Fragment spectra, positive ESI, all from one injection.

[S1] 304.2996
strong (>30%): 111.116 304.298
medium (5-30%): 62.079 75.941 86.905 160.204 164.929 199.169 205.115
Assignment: Ion formula C21H38N+; adduct and structure open. A better scan would help confirm this.

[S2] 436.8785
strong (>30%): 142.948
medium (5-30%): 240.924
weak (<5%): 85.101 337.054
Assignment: Reads as inorganic or metal-containing ion.

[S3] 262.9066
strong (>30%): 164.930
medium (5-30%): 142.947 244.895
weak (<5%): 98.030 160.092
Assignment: Reads as inorganic or metal-containing ion.

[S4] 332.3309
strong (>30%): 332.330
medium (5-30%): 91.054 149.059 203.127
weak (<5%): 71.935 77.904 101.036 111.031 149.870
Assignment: Tentative composition C23H42N+.

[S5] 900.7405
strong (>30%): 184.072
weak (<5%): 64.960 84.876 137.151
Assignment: C52H103NO8P+; most likely C52H102NO8P as [M+H]+. No structure assigned. Class: Glycerophospholipids.
Fragment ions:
- 184.072 C5H15NO4P+

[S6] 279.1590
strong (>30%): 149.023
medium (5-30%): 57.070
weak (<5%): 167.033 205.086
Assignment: [M+H]+ of C16H22O4; a weak lead is Dibutyl phthalate, CCCCOC(=O)c1ccccc1C(=O)OCCCC or something close to it. Class: Benzene and substituted derivatives.
Fragment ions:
- 57.070 C4H9+
- 149.023 C8H5O3+
Chance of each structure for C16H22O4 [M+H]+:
- Dibutyl phthalate, CCCCOC(=O)c1ccccc1C(=O)OCCCC, p=55%
- Diisobutyl phthalate, CC(C)COC(=O)c1ccccc1C(=O)OCC(C)C, p=11%
- none of these, p=34%

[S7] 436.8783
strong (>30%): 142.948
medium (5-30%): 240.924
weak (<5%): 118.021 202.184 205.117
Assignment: Reads as inorganic or metal-containing ion.

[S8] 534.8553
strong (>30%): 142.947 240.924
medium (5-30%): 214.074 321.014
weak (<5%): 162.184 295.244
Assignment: Reads as inorganic or metal-containing ion.

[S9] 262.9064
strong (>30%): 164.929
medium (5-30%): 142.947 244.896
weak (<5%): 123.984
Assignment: Reads as inorganic or metal-containing ion.

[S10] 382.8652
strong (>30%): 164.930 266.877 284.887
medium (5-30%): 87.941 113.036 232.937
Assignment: Reads as inorganic or metal-containing ion.

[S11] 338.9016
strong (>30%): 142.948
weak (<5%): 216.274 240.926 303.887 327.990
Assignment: Reads as inorganic or metal-containing ion.

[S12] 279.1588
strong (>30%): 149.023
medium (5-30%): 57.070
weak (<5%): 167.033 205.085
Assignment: [M+H]+ of C16H22O4; a weak lead is Dibutyl phthalate, CCCCOC(=O)c1ccccc1C(=O)OCCCC or something close to it. Class: Benzene and substituted derivatives.
Fragment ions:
- 57.070 C4H9+
- 149.023 C8H5O3+
Chance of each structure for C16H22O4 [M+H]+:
- Dibutyl phthalate, CCCCOC(=O)c1ccccc1C(=O)OCCCC, p=55%
- Diisobutyl phthalate, CC(C)COC(=O)c1ccccc1C(=O)OCC(C)C, p=11%
- none of these, p=34%

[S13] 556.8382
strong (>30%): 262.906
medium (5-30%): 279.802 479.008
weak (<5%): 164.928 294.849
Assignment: Reads as inorganic or metal-containing ion.

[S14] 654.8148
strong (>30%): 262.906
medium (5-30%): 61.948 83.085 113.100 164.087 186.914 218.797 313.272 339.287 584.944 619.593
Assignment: Reads as inorganic or metal-containing ion.

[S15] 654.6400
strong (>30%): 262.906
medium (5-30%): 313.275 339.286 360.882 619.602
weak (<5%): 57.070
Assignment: Reads as inorganic or metal-containing ion.

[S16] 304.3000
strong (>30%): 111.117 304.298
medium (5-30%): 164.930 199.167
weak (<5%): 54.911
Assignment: Tentative composition C21H38N+. A better scan would help confirm this.
Fragment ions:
- 111.117 C8H15+
- 304.298 precursor

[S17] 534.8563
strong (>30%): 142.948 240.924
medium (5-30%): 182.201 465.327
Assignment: Reads as inorganic or metal-containing ion.

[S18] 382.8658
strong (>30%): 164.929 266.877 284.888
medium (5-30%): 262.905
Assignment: Reads as inorganic or metal-containing ion.

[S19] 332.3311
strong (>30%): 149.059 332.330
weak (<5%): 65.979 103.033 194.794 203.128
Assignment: Tentative composition C23H42N+.

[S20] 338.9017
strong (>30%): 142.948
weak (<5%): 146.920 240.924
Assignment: Reads as salt cluster ion (C4H8O8PNa2K2+). A better scan would help confirm this.

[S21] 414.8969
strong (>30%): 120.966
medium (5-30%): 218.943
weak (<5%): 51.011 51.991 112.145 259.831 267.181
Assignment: Reads as inorganic or metal-containing ion.

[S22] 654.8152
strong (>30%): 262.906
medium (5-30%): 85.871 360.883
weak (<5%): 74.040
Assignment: Reads as inorganic or metal-containing ion.

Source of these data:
Organism or sample type: Homo sapiens
MS platform: Thermo Q Exactive Orbitrap
Preparation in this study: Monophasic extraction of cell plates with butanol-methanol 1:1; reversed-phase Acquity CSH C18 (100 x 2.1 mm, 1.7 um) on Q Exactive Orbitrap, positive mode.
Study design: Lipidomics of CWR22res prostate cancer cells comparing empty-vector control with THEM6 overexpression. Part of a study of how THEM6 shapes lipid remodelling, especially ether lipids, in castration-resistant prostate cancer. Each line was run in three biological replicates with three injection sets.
Genotype: THEM6 overexpression
Material: prostate cancer cells
Extract: butanol-methanol 1:1
Strain: CWR22res
Title: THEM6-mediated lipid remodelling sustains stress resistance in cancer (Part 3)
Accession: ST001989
